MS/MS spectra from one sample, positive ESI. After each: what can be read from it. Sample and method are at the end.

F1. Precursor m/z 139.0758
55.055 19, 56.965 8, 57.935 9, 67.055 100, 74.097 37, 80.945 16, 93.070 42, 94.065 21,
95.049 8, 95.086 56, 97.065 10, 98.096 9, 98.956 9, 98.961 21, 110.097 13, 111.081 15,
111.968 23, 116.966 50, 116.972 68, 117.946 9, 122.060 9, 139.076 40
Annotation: Tentative composition C8H11O2+. A better scan would help confirm this. RT 2.1 min.

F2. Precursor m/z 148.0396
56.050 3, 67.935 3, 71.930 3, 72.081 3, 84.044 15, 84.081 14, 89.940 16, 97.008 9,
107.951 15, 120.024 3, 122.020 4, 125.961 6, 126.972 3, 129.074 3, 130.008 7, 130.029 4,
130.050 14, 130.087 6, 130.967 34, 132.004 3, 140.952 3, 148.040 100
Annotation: Tentative composition C8H6NO2+. The call may need more than this one scan. RT 2.1 min.

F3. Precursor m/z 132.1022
69.070 5 (C5H9+ loss of CH5NO2), 72.937 6, 86.097 100 (C5H12N+ loss of CH2O2), 87.100 5, 88.004 16, 88.039 8 (C3H6NO2+ loss of C3H8), 89.002 11, 97.010 6,
113.964 5, 115.964 6
Annotation: [M+H]+ of C6H13NO2; a weak lead is Leucine, CC(C)CC(N)C(=O)O or something close to it. RT 2.1 min.
Chance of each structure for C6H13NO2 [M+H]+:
  0.65 Leucine, CC(C)CC(N)C(=O)O
  0.08 Isoleucine, CCC(C)C(N)C(=O)O
  0.27 not listed

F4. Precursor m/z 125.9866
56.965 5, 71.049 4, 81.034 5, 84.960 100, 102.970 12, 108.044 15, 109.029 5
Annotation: Probably not a sample metabolite as such: calcium adduct ion, CaC3H4NO2+. RT 2.1 min.

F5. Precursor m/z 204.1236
60.045 88, 81.070 9 (C6H9+), 85.028 41 (C4H5O2+), 109.065 100 (C7H9O+ loss of C2H9NO3), 111.044 10 (C6H7O2+ loss of C3H11NO2), 123.081 34 (C8H11O+ loss of CH7NO3), 127.076 8 (C7H11O2+ loss of C2H7NO2), 128.951 32,
130.050 48, 141.091 12 (C8H13O2+ loss of CH5NO2), 144.081 8, 146.060 44, 146.962 9, 163.940 22, 169.086 85 (C9H13O3+ loss of H2O + NH3), 170.089 10,
176.972 11, 178.050 8, 181.950 9, 187.097 9 (C9H15O4+ loss of NH3), 188.071 52, 204.123 14 (C9H18NO4+ (precursor))
Annotation: Ion formula C9H18NO4+; adduct and structure open. A better scan would help confirm this. RT 2.1 min.

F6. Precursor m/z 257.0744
54.000 3, 56.899 2, 61.913 3, 63.007 2 (CH3O3+), 136.095 3, 138.092 4, 167.086 15, 168.089 5,
182.097 5, 183.100 3, 199.990 3, 239.064 39 (C8H12N2NaO5+ loss of H2O), 240.067 6, 247.164 3, 257.074 100 (C8H14N2NaO6+ (precursor))
Annotation: [M+Na]+ of C8H14N2O6; best candidate, uncertain: Ethylenediaminetriacetic acid, O=C(O)CNCCN(CC(=O)O)CC(=O)O. A better scan would help confirm this. RT 2.1 min.
Chance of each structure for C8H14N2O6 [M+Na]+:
  0.68 Ethylenediaminetriacetic acid, O=C(O)CNCCN(CC(=O)O)CC(=O)O
  0.32 not listed

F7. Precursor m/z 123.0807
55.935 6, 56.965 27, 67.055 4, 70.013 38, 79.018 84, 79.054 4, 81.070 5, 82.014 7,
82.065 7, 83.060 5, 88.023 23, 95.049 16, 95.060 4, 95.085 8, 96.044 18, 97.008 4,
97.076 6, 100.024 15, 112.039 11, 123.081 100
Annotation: Likely formula C8H10O ([M+H]+, ion C8H11O+). RT 2.1 min.

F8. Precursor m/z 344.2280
89.060 100 (C4H9O2+), 90.063 5, 112.100 22, 133.086 57 (C6H13O3+), 134.090 4, 177.112 13 (C8H17O4+), 302.020 9, 327.201 22 (C14H31O8+ loss of NH3),
328.205 5
Annotation: Likely heptaethylene glycol, OCCOCCOCCOCCOCCOCCOCCO (C14H30O8, [M+NH4]+). Class: Organooxygen compounds. RT 2.1 min.
Chance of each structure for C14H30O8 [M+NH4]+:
  0.74 heptaethylene glycol, OCCOCCOCCOCCOCCOCCOCCO
  0.26 not listed

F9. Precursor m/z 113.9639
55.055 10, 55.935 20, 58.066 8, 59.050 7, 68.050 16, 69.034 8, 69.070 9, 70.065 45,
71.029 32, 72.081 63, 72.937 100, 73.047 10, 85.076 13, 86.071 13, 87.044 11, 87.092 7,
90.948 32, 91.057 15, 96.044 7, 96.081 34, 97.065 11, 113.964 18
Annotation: Probably not a sample metabolite as such: iron adduct ion, FeC2H4NO+. A better scan would help confirm this. RT 2.2 min.

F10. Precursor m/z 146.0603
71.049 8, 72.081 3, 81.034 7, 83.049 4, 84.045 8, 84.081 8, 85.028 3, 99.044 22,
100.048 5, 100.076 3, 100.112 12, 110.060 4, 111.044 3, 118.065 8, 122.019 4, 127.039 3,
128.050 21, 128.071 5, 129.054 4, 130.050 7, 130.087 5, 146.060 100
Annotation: Tentative composition C9H8NO+. RT 2.2 min.

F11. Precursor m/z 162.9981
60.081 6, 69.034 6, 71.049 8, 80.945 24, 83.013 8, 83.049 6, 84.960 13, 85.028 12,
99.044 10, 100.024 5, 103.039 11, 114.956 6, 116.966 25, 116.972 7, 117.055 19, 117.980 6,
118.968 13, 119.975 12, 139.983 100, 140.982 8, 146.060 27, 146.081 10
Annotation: Likely inorganic or metal-containing ion. A better scan would help confirm this. RT 2.2 min.

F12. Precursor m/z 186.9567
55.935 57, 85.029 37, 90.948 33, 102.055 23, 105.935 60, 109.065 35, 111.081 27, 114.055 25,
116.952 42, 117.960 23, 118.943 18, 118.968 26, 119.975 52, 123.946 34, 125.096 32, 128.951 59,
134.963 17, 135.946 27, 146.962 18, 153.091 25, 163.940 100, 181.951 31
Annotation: Likely inorganic or metal-containing ion. RT 2.2 min.

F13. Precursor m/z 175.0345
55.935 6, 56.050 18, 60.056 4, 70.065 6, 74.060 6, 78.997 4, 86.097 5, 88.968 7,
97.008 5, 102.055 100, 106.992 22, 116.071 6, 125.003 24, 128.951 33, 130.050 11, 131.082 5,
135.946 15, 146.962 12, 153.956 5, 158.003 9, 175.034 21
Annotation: Likely inorganic or metal-containing ion. A better scan would help confirm this. RT 2.2 min.

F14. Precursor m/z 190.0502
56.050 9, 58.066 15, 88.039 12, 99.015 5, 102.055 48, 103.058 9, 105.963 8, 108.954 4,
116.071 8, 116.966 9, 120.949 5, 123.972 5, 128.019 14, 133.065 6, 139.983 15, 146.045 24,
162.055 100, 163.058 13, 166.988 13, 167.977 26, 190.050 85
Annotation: Ion formula C10H8NO3+; adduct and structure open. A better scan would help confirm this. RT 2.2 min.

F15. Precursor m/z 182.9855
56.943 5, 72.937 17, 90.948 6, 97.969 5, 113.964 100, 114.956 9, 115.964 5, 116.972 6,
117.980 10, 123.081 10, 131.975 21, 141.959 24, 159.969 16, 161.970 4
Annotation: Likely inorganic or metal-containing ion. RT 2.2 min.

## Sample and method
Species: Homo sapiens
Mass spectrometer: Q Exactive
Study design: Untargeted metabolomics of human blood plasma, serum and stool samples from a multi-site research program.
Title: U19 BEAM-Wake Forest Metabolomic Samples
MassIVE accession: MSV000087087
